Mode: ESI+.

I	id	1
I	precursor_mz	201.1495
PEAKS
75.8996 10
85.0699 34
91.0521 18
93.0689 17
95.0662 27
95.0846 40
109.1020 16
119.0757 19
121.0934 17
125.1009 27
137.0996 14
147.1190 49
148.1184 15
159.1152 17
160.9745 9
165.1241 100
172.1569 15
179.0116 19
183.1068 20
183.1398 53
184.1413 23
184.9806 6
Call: Losses from the precursor: H2O to 183.1398, 3 H2O to 147.1190. Fragments with one fitting formula: 109.1020 C8H13+. Observed at 256 s.

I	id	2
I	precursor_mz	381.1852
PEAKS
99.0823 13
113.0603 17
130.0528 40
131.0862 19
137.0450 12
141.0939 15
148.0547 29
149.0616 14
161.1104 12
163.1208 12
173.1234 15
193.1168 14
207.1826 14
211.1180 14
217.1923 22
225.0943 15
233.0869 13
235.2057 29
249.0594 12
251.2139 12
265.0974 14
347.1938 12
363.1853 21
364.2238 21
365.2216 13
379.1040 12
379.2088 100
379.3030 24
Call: Fragments with one fitting formula: 131.0862 C10H11+, 99.0823 C6H11O+. Observed at 289 s.

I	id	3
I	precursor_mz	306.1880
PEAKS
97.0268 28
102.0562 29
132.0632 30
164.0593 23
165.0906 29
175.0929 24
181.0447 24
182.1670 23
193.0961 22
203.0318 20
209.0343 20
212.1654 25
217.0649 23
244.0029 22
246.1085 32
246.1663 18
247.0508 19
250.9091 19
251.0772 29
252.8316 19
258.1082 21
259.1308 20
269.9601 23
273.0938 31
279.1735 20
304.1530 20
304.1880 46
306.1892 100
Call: Losses from the precursor: C2H4O2 to 246.1663. Fragments with one fitting formula: 102.0562 C4H8NO2+. Observed at 138 s.

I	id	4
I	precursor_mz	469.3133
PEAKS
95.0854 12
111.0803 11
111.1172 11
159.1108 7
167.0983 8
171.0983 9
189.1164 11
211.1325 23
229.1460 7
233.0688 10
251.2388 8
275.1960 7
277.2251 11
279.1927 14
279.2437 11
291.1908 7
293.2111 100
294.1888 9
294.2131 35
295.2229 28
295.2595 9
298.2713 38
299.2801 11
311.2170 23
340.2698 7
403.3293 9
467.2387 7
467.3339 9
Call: Fragments with one fitting formula: 111.1172 C8H15+. Observed at 455 s.

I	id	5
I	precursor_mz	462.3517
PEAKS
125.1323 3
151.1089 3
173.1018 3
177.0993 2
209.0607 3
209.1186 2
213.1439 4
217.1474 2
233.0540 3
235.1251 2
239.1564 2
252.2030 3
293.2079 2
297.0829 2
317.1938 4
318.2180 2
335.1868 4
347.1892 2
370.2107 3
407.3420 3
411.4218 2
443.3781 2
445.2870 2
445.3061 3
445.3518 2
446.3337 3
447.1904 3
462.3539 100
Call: Best ion formula, uncertain: C26H49NNaO4+. This ion alone may not settle the call. Observed at 433 s.

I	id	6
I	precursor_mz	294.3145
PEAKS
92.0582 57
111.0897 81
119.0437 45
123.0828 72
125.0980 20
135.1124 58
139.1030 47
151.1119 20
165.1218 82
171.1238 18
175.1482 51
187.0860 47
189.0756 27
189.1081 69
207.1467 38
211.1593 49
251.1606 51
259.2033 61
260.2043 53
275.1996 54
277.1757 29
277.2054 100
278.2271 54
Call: Best ion formula, uncertain: C20H40N+. This ion alone may not settle the call. Much of the strong signal is not assigned to this ion. Observed at 541 s.

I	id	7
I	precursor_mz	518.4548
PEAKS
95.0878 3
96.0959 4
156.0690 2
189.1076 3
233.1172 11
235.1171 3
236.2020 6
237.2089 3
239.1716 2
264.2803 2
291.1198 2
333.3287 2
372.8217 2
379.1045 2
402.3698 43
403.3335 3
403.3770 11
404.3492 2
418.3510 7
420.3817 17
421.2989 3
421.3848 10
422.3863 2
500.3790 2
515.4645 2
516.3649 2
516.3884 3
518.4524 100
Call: Candidate ion formulas, none certain: C33H60NO3+ 0.67. The first would be C33H59NO3 as [M+H]+. Under C33H60NO3+: peaks explained: 421.3848 C31H49+, 420.3817 C27H50NO2+, 404.3492 C26H46NO2+, 402.3698 C27H48NO+, 236.2020 C15H26NO+, 233.1172 C14H17O3+. Observed at 527 s.

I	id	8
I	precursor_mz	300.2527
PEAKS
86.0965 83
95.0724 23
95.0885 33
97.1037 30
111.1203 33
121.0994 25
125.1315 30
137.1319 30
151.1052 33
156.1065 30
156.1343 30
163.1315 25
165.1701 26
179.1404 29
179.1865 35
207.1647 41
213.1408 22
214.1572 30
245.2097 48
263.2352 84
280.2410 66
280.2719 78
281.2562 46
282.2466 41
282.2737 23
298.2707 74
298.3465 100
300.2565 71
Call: Best ion formula, uncertain: C17H34NO3+. Much of the strong signal is not assigned to this ion. Observed at 374 s.

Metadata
Sample origin: Homo sapiens
MS platform: maXis
Study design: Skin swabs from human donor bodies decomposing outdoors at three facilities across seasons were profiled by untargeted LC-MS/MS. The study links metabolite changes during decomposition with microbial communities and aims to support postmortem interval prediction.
Run details: clinical group: deceased; method: reverse phase C18, positive ESI, maXis II; treatment: decomposition of donor body outdoors; extract: 80% methanol; material: skin swab
Study: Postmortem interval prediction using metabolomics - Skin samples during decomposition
